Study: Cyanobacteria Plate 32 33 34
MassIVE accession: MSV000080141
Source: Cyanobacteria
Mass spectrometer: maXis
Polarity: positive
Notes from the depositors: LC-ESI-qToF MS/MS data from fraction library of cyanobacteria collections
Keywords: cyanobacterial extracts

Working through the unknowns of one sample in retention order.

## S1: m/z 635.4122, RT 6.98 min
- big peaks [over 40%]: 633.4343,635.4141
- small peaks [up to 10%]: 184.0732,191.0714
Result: Ion formula probably C31H64KO10+. Another ion of the same compound would help confirm this.

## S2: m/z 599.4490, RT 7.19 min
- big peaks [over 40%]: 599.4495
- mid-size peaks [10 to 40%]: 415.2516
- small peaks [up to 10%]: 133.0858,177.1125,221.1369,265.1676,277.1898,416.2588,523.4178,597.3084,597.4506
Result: Ion formula probably C32H64NaO8+. Another ion of the same compound would help confirm this.

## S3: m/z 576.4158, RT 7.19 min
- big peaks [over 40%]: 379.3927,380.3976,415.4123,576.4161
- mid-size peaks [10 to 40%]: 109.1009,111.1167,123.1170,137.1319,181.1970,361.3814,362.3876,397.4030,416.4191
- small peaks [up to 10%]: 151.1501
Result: Low-mass fragments fit 123.1170 C9H15+, 111.1167 C8H15+, 109.1009 C8H13+.
